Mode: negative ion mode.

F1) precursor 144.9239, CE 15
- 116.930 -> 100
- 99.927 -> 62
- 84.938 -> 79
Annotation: Reads as inorganic or metal-containing ion. Confidence 0.80. The spectrum may be mixed. RT 9.3 min.

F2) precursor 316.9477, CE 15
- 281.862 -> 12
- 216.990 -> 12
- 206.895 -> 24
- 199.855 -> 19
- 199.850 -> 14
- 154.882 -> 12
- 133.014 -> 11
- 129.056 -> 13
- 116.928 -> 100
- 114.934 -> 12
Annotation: Reads as inorganic or metal-containing ion. This scan alone may not settle the call. Confidence 0.78. RT 9.3 min.

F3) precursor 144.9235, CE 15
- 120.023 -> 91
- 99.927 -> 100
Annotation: Reads as inorganic or metal-containing ion. This scan alone may not settle the call. Confidence 0.78. The spectrum may be mixed. RT 9.4 min.

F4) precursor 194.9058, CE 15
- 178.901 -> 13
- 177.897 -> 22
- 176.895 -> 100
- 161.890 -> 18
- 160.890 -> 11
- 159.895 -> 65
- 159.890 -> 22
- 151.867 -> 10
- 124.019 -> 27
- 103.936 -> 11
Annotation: Reads as inorganic or metal-containing ion. This scan alone may not settle the call. Confidence 0.78. RT 9.4 min.

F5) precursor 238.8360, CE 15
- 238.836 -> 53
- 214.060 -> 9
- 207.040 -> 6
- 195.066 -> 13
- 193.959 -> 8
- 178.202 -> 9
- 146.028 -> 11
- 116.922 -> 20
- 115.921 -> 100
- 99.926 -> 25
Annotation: Reads as inorganic or metal-containing ion. Confidence 0.80. RT 9.8 min.

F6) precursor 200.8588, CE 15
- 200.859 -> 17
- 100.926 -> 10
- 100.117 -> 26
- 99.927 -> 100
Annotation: Reads as inorganic or metal-containing ion. This scan alone may not settle the call. Confidence 0.78. RT 9.9 min.

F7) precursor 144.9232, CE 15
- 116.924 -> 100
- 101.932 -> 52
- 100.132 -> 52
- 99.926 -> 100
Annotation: Reads as inorganic or metal-containing ion. This scan alone may not settle the call. Confidence 0.78. RT 10.2 min.

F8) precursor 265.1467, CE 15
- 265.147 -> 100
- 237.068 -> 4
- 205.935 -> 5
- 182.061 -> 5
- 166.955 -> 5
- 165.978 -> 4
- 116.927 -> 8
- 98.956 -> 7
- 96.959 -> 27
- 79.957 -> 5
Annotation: The ion is C12H25O4S-. This scan alone may not settle the call. RT 10.4 min.

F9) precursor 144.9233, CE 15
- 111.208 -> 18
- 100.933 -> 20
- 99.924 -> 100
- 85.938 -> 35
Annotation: Reads as metal adduct ion. This scan alone may not settle the call. Confidence 0.76. RT 10.6 min.

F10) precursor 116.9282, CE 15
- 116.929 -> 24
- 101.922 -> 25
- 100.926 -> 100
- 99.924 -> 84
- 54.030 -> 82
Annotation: Reads as inorganic or metal-containing ion. This scan alone may not settle the call. Confidence 0.78. RT 10.6 min.

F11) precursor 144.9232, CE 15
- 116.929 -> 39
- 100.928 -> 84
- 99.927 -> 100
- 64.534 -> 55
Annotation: Reads as metal adduct ion. This scan alone may not settle the call. Confidence 0.76. RT 10.7 min.

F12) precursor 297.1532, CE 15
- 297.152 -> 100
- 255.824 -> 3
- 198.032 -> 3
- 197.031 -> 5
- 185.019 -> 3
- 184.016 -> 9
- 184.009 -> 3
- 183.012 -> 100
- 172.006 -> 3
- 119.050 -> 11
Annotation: Ion C16H25O3S-, likely [M-H]- of C16H26O3S; structure open. Likely class: Benzene and substituted derivatives. This scan alone may not settle the call. Confidence 0.93. RT 10.8 min.
Fragment ions: 119.050 C8H7O-; 183.012 C8H7O3S-; 297.152 precursor

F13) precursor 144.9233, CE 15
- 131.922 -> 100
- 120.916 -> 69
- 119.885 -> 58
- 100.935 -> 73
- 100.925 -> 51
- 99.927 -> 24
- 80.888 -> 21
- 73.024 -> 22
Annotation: Reads as inorganic or metal-containing ion. This scan alone may not settle the call. Confidence 0.78. RT 11.1 min.

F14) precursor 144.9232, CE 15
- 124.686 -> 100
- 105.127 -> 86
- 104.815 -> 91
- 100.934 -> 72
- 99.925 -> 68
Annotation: Reads as metal adduct ion. This scan alone may not settle the call. Confidence 0.76. RT 11.2 min.

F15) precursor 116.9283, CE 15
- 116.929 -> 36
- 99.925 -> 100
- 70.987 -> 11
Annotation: Reads as inorganic or metal-containing ion. This scan alone may not settle the call. Confidence 0.78. RT 11.6 min.

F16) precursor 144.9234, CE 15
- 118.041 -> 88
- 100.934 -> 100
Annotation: Reads as inorganic or metal-containing ion. This scan alone may not settle the call. Confidence 0.78. RT 11.6 min.

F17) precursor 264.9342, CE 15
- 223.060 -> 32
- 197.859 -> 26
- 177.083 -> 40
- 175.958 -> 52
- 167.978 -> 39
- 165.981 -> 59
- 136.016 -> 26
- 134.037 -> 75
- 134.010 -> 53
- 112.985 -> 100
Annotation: Reads as inorganic or metal-containing ion. This scan alone may not settle the call. Confidence 0.78. The spectrum may be mixed. RT 11.8 min.

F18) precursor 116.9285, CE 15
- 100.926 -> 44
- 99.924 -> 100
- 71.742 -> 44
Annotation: Reads as inorganic or metal-containing ion. This scan alone may not settle the call. Confidence 0.78. RT 12.0 min.

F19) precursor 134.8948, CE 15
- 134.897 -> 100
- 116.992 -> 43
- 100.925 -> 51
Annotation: Reads as inorganic or metal-containing ion. This scan alone may not settle the call. Confidence 0.78. RT 12.1 min.

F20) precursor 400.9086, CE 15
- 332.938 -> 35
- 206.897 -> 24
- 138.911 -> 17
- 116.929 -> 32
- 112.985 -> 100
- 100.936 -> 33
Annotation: Probably not a sample metabolite as such: salt cluster ion, C6H6O12Na4K-. This scan alone may not settle the call. Confidence 0.94. RT 12.1 min.

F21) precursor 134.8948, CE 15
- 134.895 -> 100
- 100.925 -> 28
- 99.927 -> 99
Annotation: Reads as inorganic or metal-containing ion. This scan alone may not settle the call. Confidence 0.78. RT 12.2 min.

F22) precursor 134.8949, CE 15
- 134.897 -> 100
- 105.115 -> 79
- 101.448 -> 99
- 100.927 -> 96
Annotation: Reads as inorganic or metal-containing ion. This scan alone may not settle the call. Confidence 0.72. RT 12.3 min.

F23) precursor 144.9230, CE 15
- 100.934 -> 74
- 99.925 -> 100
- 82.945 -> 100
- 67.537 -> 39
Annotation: Reads as inorganic or metal-containing ion. This scan alone may not settle the call. Confidence 0.78. RT 12.3 min.

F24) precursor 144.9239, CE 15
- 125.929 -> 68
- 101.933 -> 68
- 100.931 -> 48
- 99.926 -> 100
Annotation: Reads as metal adduct ion. This scan alone may not settle the call. Confidence 0.76. RT 12.5 min.

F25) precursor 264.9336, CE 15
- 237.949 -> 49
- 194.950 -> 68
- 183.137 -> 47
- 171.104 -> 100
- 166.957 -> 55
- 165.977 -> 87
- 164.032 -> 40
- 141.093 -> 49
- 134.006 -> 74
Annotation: Reads as inorganic or metal-containing ion. This scan alone may not settle the call. Confidence 0.78. RT 13.1 min.

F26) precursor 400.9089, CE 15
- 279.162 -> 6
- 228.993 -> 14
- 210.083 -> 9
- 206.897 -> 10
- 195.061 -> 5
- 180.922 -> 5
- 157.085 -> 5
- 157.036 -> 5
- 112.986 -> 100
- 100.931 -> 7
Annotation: Reads as inorganic or metal-containing ion. This scan alone may not settle the call. Confidence 0.78. RT 13.2 min.

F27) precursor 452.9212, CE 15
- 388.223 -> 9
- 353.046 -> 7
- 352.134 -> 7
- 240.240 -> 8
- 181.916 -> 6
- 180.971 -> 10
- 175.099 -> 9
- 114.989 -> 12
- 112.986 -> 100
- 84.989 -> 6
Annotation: Reads as inorganic or metal-containing ion. This scan alone may not settle the call. Confidence 0.78. RT 13.3 min.

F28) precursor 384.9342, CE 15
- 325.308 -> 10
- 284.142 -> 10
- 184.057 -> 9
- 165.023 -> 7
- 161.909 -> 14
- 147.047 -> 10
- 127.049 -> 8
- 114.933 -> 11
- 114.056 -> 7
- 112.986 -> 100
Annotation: Reads as inorganic or metal-containing ion. This scan alone may not settle the call. Confidence 0.78. RT 13.4 min.

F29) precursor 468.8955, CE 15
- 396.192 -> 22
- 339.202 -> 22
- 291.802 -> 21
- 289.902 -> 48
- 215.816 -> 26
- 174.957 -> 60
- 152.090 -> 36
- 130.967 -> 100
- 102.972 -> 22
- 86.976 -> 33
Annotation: Reads as inorganic or metal-containing ion. This scan alone may not settle the call. Confidence 0.76. RT 13.4 min.

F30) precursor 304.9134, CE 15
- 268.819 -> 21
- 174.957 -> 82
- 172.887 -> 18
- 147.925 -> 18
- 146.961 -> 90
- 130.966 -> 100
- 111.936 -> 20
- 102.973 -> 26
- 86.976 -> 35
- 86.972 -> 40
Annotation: Reads as inorganic or metal-containing ion. This scan alone may not settle the call. Confidence 0.78. RT 13.5 min.

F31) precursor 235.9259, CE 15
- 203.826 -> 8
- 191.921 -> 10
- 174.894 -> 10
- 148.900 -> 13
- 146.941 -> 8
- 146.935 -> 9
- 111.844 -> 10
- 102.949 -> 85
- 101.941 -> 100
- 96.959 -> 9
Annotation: Reads as inorganic or metal-containing ion. Confidence 0.80. RT 13.7 min.

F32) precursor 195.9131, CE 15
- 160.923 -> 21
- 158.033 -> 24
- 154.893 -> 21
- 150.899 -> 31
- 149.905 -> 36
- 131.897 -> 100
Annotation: Ion formula probably C5HCl3NO-. Some main peaks are unassigned, so the spectrum may be mixed. RT 13.7 min.

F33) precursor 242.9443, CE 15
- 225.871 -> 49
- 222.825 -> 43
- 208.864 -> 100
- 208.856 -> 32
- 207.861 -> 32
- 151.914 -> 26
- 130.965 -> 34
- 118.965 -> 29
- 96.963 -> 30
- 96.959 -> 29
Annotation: Reads as inorganic or metal-containing ion. This scan alone may not settle the call. Confidence 0.78. RT 13.7 min.

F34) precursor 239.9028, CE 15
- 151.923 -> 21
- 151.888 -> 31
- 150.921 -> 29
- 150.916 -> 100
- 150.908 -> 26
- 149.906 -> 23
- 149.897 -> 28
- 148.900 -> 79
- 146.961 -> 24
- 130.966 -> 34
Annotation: Reads as inorganic or metal-containing ion. This scan alone may not settle the call. Confidence 0.78. RT 13.9 min.

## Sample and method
Instrument: Waters SYNAPT G2-S
